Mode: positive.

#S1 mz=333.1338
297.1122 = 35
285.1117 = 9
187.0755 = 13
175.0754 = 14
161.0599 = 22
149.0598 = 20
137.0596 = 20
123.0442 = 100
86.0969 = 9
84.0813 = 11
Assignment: Precursor loses 2 H2O to 297.1122, C6H10O4 to 187.0755. Fragments with one fitting formula: 123.0442 C7H7O2+, 86.0969 C5H12N+, 84.0813 C5H10N+. tR 0.7 min.

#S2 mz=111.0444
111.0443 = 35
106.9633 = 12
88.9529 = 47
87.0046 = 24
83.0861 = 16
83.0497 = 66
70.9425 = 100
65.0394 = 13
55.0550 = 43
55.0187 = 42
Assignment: Precursor loses CO to 83.0497, CH2O2 to 65.0394. C6H7O2+; most likely C6H6O2 as [M+H]+. No structure assigned. tR 0.7 min.

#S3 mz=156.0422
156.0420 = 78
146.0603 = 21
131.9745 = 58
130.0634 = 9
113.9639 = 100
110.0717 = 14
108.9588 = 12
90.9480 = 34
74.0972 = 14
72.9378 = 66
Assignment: No confident match or formula. tR 1.2 min.

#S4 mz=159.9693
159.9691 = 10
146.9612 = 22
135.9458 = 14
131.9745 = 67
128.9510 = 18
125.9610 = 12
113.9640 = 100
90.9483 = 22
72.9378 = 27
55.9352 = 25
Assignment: Likely inorganic or metal-containing ion. tR 1.2 min.

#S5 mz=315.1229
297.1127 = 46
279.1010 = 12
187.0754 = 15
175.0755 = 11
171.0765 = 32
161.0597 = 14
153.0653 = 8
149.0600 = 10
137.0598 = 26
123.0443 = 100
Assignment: Precursor loses H2O to 297.1127. Tentative composition C18H19O5+. tR 0.7 min.

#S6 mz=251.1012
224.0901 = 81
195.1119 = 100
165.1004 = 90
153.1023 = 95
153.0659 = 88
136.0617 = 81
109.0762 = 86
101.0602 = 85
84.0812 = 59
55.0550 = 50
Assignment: Precursor loses HCN to 224.0901, C3H2O3 to 165.1004. Fragments with one fitting formula: 153.1023 C8H13N2O+, 153.0659 C7H9N2O2+, 109.0762 C6H9N2+. tR 0.5 min.

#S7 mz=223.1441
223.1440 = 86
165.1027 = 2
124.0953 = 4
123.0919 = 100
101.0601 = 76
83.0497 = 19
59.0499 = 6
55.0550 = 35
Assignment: Tentative composition C12H19N2O2+. tR 0.5 min.

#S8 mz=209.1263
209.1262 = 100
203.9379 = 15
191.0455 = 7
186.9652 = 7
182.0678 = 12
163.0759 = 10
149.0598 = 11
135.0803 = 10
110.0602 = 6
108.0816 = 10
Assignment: Composition C9H18N2NaO2+; not identified further. Another ion of the same compound would help confirm this. tR 0.7 min.

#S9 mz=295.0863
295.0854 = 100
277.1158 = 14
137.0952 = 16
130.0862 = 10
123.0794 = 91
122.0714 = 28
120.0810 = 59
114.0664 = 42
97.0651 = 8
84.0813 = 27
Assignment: Tentative composition C12H15N4O3S+. tR 0.5 min.
Candidates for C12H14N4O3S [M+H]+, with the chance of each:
Cc1ncc(Cn2c(C)c(CC(=O)O)sc2=O)c(N)n1 (in silico), p=13%
none of these, p=87%

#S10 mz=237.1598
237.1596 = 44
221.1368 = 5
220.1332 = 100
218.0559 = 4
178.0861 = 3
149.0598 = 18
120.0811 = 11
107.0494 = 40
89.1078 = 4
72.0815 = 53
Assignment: Precursor loses NH3 to 220.1332. [M+H]+ of C13H20N2O2; best candidate, uncertain: N-(4-aminobutyl)-3-(4-hydroxyphenyl)propanimidic acid, NCCCCNC(=O)CCc1ccc(O)cc1. tR 0.6 min.
Candidates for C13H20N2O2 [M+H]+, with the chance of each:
N-(4-aminobutyl)-3-(4-hydroxyphenyl)propanimidic acid, NCCCCNC(=O)CCc1ccc(O)cc1, p=63%
N-(4-aminobutyl)-3-(2-hydroxyphenyl)propanamide, NCCCCNC(=O)CCc1ccccc1O, p=4%
none of these, p=33%

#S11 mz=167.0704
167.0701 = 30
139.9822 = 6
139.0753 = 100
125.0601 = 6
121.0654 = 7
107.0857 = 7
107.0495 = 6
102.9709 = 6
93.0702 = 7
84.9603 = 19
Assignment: Precursor loses CO to 139.0753. Tentative composition C9H11O3+. tR 1.4 min.
Candidates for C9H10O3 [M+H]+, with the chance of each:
3,5-Dimethoxybenzaldehyde, COc1cc(C=O)cc(OC)c1, p=47%
none of these, p=53%

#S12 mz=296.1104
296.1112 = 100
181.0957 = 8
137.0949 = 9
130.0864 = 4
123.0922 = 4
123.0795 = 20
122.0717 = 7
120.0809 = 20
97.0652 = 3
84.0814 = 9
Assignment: Tentative composition C12H19NNaO6+. Another ion of the same compound would help confirm this. tR 0.6 min.

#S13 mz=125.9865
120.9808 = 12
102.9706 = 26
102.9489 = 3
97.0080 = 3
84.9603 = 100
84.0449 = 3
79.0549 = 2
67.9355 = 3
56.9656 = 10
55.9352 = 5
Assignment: Reads as calcium adduct ion (CaC3H4NO2+). tR 1.2 min.

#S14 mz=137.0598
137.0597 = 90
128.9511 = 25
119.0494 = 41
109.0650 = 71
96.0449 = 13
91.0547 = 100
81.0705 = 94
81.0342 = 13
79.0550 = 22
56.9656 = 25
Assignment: Precursor loses H2O to 119.0494, CO to 109.0650, CH2O2 to 91.0547. C8H9O2+; most likely C8H8O2 as [M+H]+. No structure assigned. tR 0.6 min.
Candidates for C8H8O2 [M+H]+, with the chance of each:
4-ethylcyclohexa-3,5-diene-1,2-dione, CCC1=CC(=O)C(=O)C=C1, p=5%
3-ethylcyclohexa-3,5-diene-1,2-dione, CCC1=CC=CC(=O)C1=O, p=5%
2,6-Dimethylbenzoquinone, CC1=CC(=O)C=C(C)C1=O, p=4%
none of these, p=86%

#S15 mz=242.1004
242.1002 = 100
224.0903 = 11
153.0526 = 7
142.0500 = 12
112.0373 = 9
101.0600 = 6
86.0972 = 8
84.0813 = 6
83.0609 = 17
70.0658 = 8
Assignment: Precursor loses H2O to 224.0903. C9H17NNaO5+; most likely C9H17NO5 as [M+Na]+. No structure assigned. This scan alone may not settle the call. tR 0.5 min.
Candidates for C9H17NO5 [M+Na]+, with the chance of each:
pantothenic acid, CC(C)(CO)C(O)C(=O)NCCC(=O)O, p=43%
none of these, p=57%

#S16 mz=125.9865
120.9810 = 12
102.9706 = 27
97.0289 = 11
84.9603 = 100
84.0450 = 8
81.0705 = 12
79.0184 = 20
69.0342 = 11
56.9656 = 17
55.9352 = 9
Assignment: Reads as calcium adduct ion (CaC3H4NO2+). tR 0.7 min.

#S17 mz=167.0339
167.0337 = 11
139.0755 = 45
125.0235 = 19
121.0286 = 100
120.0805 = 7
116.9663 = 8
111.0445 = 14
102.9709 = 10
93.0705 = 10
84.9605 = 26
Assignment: Precursor loses C2H2O to 125.0235, CH2O2 to 121.0286. C8H7O4+; most likely C8H6O4 as [M+H]+. No structure assigned. tR 1.5 min.

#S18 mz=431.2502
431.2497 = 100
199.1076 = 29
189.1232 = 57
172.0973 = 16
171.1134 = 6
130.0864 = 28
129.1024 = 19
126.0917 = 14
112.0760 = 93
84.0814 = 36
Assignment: Fragments with one fitting formula: 130.0864 C6H12NO2+, 112.0760 C6H10NO+, 84.0814 C5H10N+. Candidate ion formulas, none certain: C19H35N4O7+, score 0.14. tR 0.5 min.

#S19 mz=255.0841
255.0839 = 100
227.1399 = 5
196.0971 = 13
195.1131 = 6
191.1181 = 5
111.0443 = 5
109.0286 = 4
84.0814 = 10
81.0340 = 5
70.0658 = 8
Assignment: Fragments with one fitting formula: 84.0814 C5H10N+, 81.0340 C5H5O+, 70.0658 C4H8N+. tR 0.6 min.

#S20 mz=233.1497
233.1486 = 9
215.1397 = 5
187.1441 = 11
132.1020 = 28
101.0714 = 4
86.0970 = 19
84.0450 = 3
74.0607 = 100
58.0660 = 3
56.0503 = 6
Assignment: Precursor loses CH2O2 to 187.1441. C10H21N2O4+; most likely C10H20N2O4 as [M+H]+. No structure assigned. Likely class: Carboxylic acids and derivatives. tR 0.6 min.
Candidates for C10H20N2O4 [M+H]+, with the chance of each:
Threonylleucine, CC(C)CC(NC(=O)C(N)C(C)O)C(=O)O, p=30%
Thr-Ile, CCC(C)C(NC(=O)C(N)C(C)O)C(=O)O, p=10%
none of these, p=60%

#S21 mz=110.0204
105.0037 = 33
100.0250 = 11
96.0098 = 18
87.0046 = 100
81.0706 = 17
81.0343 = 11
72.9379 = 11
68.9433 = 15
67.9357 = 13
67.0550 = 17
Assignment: Reads as magnesium adduct ion (MgC2H4N3O+). This scan alone may not settle the call. tR 1.3 min.

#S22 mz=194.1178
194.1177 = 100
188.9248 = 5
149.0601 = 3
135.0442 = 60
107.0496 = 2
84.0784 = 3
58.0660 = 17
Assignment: Precursor loses C3H9N to 135.0442. [M]+ of C11H16NO2; best candidate, uncertain: (4-carboxyphenyl)methyl-trimethylazanium, C[N+](C)(C)Cc1ccc(C(=O)O)cc1. tR 1.1 min.
Candidates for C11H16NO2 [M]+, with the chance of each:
(4-carboxyphenyl)methyl-trimethylazanium, C[N+](C)(C)Cc1ccc(C(=O)O)cc1, p=57%
(3-carboxyphenyl)methyl-trimethylazanium, C[N+](C)(C)Cc1cccc(C(=O)O)c1, p=6%
none of these, p=37%

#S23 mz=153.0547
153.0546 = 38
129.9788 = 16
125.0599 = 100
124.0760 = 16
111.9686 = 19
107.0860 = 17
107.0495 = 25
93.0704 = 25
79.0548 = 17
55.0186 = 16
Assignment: Precursor loses CO to 125.0599, CH2O2 to 107.0495, C2H2O3 to 79.0548. C8H9O3+; most likely C8H8O3 as [M+H]+. No structure assigned. tR 0.8 min.
Candidates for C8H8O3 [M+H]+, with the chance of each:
4-hydroxyphenylacetic acid, O=C(O)Cc1ccc(O)cc1, p=7%
4-Hydroxy-2-methoxybenzaldehyde, COc1cc(O)ccc1C=O, p=3%
none of these, p=90%

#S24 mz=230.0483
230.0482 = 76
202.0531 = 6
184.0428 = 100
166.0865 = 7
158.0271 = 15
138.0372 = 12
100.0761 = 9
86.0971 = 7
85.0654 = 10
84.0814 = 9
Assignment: Precursor loses CH2O2 to 184.0428. C9H12NO4S+; most likely C9H11NO4S as [M+H]+. No structure assigned. This scan alone may not settle the call. tR 0.5 min.
Candidates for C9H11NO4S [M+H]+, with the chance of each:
CC1=C(C)C(=O)N(C(CS)C(=O)O)C1=O (in silico), p=6%
CC1=C(O)C(=O)C2(C)SCC(C(=O)O)N12, p=4%
none of these, p=90%

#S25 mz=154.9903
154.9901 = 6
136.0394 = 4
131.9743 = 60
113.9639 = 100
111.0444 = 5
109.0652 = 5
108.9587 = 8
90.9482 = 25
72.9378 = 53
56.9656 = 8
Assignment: Likely inorganic or metal-containing ion. tR 0.8 min.

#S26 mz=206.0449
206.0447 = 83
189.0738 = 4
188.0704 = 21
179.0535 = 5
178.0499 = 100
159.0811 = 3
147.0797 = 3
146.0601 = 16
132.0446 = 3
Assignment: Precursor loses CO to 178.0499. Likely xanthurenic acid, O=C(O)c1cc(O)c2cccc(O)c2n1 (C10H7NO4, [M+H]+). Likely class: Quinolines and derivatives. tR 1.0 min.
Candidates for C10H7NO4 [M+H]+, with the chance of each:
xanthurenic acid, O=C(O)c1cc(O)c2cccc(O)c2n1, p=75%
none of these, p=25%

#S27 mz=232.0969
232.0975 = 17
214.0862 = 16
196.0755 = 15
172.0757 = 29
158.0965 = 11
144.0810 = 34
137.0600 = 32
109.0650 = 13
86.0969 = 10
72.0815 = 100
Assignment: Precursor loses H2O to 214.0862, 2 H2O to 196.0755, C2H4O2 to 172.0757, C2H2O3 to 158.0965. Composition C13H14NO3+; not identified further. tR 1.0 min.
Candidates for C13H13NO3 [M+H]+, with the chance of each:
2-(1,3,4,9-tetrahydropyrano[3,4-b]indol-1-yl)acetic acid, O=C(O)CC1OCCc2c1[nH]c1ccccc21, p=24%
5-(1H-indol-3-yl)-2-oxopentanoic acid, O=C(O)C(=O)CCCc1c[nH]c2ccccc12, p=4%
none of these, p=72%

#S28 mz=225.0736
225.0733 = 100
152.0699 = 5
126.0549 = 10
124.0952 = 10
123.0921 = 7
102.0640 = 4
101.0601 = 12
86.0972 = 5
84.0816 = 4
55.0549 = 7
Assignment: Fragments with one fitting formula: 101.0601 C5H9O2+. tR 0.7 min.

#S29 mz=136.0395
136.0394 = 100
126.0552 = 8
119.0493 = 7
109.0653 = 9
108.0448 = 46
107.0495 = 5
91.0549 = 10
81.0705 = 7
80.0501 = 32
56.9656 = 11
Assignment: Precursor loses CO to 108.0448. [M+H-H2O]+ of C7H7NO3; best candidate, uncertain: 5-Aminosalicylic acid, Nc1ccc(O)c(C(=O)O)c1. tR 0.7 min.
Candidates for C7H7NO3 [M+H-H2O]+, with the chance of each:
5-Aminosalicylic acid, Nc1ccc(O)c(C(=O)O)c1, p=62%
3-Hydroxyanthranilic acid, Nc1c(O)cccc1C(=O)O, p=6%
3-aminosalicylic acid, Nc1cccc(C(=O)O)c1O, p=4%
none of these, p=28%

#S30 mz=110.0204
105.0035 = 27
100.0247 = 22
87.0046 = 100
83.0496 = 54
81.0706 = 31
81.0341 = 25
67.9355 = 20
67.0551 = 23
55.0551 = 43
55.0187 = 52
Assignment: Reads as magnesium adduct ion (MgC2H4N3O+). This scan alone may not settle the call. tR 0.8 min.

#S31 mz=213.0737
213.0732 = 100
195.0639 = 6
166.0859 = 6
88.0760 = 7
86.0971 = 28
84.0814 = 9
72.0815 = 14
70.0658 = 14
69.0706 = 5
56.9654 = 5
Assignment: Precursor loses H2O to 195.0639. Fragments with one fitting formula: 70.0658 C4H8N+. tR 0.6 min.

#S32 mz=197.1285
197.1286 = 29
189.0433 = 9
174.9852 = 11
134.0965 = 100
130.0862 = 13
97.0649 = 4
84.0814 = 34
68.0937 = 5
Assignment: Likely alpha-Amino-1H-pyrrole-1-hexanoic acid, NC(CCCCn1cccc1)C(=O)O (C10H16N2O2, [M+H]+). tR 1.3 min.
Candidates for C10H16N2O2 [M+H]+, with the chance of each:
alpha-Amino-1H-pyrrole-1-hexanoic acid, NC(CCCCn1cccc1)C(=O)O, p=71%
none of these, p=29%

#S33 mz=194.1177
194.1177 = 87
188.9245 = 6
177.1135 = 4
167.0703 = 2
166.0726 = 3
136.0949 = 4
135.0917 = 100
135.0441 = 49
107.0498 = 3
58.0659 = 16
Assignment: Precursor loses C3H9N to 135.0441. Tentative composition C11H16NO2+. tR 0.6 min.

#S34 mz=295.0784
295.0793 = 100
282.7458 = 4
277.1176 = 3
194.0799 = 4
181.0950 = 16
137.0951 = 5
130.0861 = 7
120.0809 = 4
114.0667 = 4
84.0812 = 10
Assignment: Fragments with one fitting formula: 130.0861 C6H12NO2+, 120.0809 C8H10N+, 84.0812 C5H10N+. tR 0.6 min.

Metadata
Source: Rattus norvegicus
Mass spectrometer: Q Exactive
Sample metadata: extract: methanol-water methanol-water (1:1); treatment: prebiotic diet (GOS and polydextrose); strain: Sprague Dawley; method: C18 reverse phase, positive mode, Q Exactive; time: time point 2; latitude and longitude as deposited: 42.06 N, 87.67 W; material: feces
Dataset: ONR Primary - Stool and Plasma
